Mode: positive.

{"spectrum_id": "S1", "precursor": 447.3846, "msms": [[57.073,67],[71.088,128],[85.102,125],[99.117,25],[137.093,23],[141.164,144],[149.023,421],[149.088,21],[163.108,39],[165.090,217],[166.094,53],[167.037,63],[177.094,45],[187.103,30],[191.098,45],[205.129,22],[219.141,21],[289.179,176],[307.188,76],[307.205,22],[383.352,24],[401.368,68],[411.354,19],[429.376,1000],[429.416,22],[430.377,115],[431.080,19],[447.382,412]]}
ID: Best ion formula, uncertain: C29H51O3+. This ion alone may not settle the call. tR 332 s.

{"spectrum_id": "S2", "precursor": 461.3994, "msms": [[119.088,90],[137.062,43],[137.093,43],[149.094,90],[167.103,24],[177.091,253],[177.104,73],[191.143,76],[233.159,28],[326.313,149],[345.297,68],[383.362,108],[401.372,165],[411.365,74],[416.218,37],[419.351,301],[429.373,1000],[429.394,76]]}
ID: Precursor loses CH4O to 429.373, C3H6 to 419.351. Candidate ion formulas, none certain: C30H53O3+ 0.25. tR 312 s.

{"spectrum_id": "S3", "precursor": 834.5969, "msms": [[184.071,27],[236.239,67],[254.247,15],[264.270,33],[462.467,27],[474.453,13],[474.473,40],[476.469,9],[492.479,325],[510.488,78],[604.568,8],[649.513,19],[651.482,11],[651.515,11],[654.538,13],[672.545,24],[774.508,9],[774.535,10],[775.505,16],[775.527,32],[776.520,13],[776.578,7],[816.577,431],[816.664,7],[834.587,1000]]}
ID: Precursor loses C12H20O10 to 510.488. A weak lead: Hex2Cer 32:1;O2, C44H83NO13, [M+H]+. Confidence 0.57. tR 316 s.

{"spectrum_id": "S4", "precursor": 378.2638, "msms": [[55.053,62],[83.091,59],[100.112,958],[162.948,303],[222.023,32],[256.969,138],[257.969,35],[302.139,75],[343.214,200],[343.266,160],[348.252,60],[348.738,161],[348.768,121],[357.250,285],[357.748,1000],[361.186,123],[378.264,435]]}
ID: C22H36NO4+; most likely C22H35NO4 as [M+H]+. No structure assigned. tR 314 s.

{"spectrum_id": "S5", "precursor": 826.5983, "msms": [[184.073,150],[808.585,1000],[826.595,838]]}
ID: Precursor loses H2O to 808.585. A weak lead: PC 38:4;O, C46H84NO9P, [M+H]+. A better scan would help confirm this. Confidence 0.66. tR 324 s.

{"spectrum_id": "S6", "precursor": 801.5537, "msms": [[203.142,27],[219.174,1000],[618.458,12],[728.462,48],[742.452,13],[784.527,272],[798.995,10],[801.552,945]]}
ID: Tentatively Irganox 3114, CC(C)(C)c1cc(Cn2c(=O)n(Cc3cc(C(C)(C)C)c(O)c(C(C)(C)C)c3)c(=O)n(Cc3cc(C(C)(C)C)c(O)c(C(C)(C)C)c3)c2=O)cc(C(C)(C)C)c1O (C48H69N3O6, [M+NH4]+). Confidence 0.66. tR 333 s.
Ranked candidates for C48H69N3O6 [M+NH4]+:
- Irganox 3114, CC(C)(C)c1cc(Cn2c(=O)n(Cc3cc(C(C)(C)C)c(O)c(C(C)(C)C)c3)c(=O)n(Cc3cc(C(C)(C)C)c(O)c(C(C)(C)C)c3)c2=O)cc(C(C)(C)C)c1O 0.66
- none of these 0.34

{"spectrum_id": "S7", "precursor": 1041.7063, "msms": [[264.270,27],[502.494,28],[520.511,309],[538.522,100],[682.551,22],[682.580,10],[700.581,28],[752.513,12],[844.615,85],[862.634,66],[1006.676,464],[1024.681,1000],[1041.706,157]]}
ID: C52H101N2O18+; most likely C52H97NO18 as [M+NH4]+. No structure assigned. Confidence 0.90. tR 346 s.
Ranked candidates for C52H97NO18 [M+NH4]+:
- CCCCCCCCCCCCCC=CC(O)C(COC1OC(CO)C(OC2OC(CO)C(OC3OC(CO)C(O)C(O)C3O)C(O)C2O)C(O)C1O)NC(=O)CCCCCCCCCCCCCCC 0.30
- iGb3Cer d18:0/16:1, CCCCCCCCCC=CCCCCC(=O)NC(COC1OC(CO)C(OC2OC(CO)C(O)C(OC3OC(CO)C(O)C(O)C3O)C2O)C(O)C1O)C(O)CCCCCCCCCCCCCCC 0.09
- CCCCCCCCCCCCCC=CC(O)C(COC1OC(COC2OC(COC3OC(CO)C(O)C(O)C3O)C(O)C(O)C2O)C(O)C(O)C1O)NC(=O)CCCCCCCCCCCCCCC 0.06
- CCCCCCCCCCC=CCCCCCCCCCCCC(=O)NC(COC1OC(CO)C(OC2OC(CO)C(OC3OC(CO)C(O)C(O)C3O)C(O)C2O)C(O)C1O)C(O)CCCCCCC 0.03
- none of these 0.52

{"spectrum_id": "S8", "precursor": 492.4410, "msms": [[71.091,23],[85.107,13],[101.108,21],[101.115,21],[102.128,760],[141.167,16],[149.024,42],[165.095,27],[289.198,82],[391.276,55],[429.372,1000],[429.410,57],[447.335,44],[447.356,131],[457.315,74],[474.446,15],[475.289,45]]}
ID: Fragments with one fitting formula: 102.128 C6H16N+. Candidate ion formulas, none certain: C31H58NO3+ 0.58. tR 332 s.

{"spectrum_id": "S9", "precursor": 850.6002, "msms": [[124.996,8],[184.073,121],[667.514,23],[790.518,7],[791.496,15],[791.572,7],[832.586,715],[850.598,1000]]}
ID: Precursor loses H2O to 832.586. Probably PC 40:6;O, C48H84NO9P, as [M+H]+. Confidence 0.85. tR 314 s.

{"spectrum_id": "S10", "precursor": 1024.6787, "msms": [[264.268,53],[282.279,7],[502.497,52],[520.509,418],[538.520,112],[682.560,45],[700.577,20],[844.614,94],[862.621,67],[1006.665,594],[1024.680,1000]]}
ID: Precursor loses H2O to 1006.665, C6H10O5 to 862.621, C6H12O6 to 844.614. Tentatively iGb3Cer d18:1/16:0, CCCCCCCCCCCCCC=CC(O)C(COC1OC(CO)C(OC2OC(CO)C(O)C(OC3OC(CO)C(O)C(O)C3O)C2O)C(O)C1O)NC(=O)CCCCCCCCCCCCCCC or a related isomer (C52H97NO18, [M+H]+). Confidence 0.53. tR 344 s.
Ranked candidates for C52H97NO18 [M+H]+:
- CCCCCCCCCCCCCC=CC(O)C(COC1OC(CO)C(OC2OC(CO)C(OC3OC(CO)C(O)C(O)C3O)C(O)C2O)C(O)C1O)NC(=O)CCCCCCCCCCCCCCC 0.27
- iGb3Cer d18:1/16:0, CCCCCCCCCCCCCC=CC(O)C(COC1OC(CO)C(OC2OC(CO)C(O)C(OC3OC(CO)C(O)C(O)C3O)C2O)C(O)C1O)NC(=O)CCCCCCCCCCCCCCC 0.07
- CCCCCCCCCCCCCC=CC(O)C(COC1OC(COC2OC(COC3OC(CO)C(O)C(O)C3O)C(O)C(O)C2O)C(O)C(O)C1O)NC(=O)CCCCCCCCCCCCCCC 0.04
- none of these 0.62

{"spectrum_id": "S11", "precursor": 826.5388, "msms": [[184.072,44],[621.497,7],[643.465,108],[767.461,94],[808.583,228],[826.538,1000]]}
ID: Precursor loses C3H9N to 767.461. Ion formula C46H78NNaO8P+; adduct and structure open. Confidence 0.99. tR 336 s.

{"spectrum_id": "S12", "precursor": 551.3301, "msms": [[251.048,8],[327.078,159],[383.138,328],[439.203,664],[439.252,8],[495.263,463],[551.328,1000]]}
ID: Precursor loses C4H8 to 495.263. Tentatively bis(2,4-ditert-butylphenyl) phenyl phosphate, CC(C)(C)c1ccc(OP(=O)(Oc2ccccc2)Oc2ccc(C(C)(C)C)cc2C(C)(C)C)c(C(C)(C)C)c1 (C34H47O4P, [M+H]+). Confidence 0.55. tR 339 s.
Ranked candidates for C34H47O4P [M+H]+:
- bis(2,4-ditert-butylphenyl) phenyl phosphate, CC(C)(C)c1ccc(OP(=O)(Oc2ccccc2)Oc2ccc(C(C)(C)C)cc2C(C)(C)C)c(C(C)(C)C)c1 0.55
- none of these 0.45

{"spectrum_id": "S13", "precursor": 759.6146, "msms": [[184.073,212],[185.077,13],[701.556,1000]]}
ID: Best ion formula, uncertain: C44H85N2NaO4P+. A better scan would help confirm this. Confidence 0.71. tR 326 s.

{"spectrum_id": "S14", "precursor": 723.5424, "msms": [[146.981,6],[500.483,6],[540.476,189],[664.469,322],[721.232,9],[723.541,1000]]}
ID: A weak lead: SM 34:2;O2, C39H77N2O6P, [M+Na]+. Confidence 0.55. tR 322 s.

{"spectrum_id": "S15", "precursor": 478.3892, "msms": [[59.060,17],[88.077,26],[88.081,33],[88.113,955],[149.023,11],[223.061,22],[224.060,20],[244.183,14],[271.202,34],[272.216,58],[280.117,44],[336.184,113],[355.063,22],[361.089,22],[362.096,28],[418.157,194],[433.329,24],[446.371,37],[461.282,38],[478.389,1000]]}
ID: Ion formula C29H52NO4+; adduct and structure open. A better scan would help confirm this. Confidence 0.95. tR 322 s.

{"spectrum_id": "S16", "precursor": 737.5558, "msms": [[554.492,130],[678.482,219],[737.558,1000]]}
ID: Precursor loses C3H9N to 678.482. C40H79N2NaO6P+; most likely C40H79N2O6P as [M+Na]+. No structure assigned. Confidence 0.98. tR 347 s.

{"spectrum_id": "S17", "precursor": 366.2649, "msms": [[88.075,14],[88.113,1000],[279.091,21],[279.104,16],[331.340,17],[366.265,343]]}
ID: Best ion formula, uncertain: C21H36NO4+. Confidence 0.85. tR 322 s.

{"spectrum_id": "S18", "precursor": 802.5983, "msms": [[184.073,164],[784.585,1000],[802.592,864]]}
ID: Precursor loses H2O to 784.585. Probably PC 36:2;O, C44H84NO9P, as [M+H]+. A better scan would help confirm this. Confidence 0.70. tR 315 s.

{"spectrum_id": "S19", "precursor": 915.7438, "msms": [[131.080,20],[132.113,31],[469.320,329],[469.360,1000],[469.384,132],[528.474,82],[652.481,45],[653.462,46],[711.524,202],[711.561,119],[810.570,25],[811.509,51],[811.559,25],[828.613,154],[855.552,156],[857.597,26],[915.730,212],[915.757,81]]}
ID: Best ion formula, uncertain: C58H100NaO6+. A better scan would help confirm this. tR 334 s.

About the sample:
This injection: run type: pooled QC
Title: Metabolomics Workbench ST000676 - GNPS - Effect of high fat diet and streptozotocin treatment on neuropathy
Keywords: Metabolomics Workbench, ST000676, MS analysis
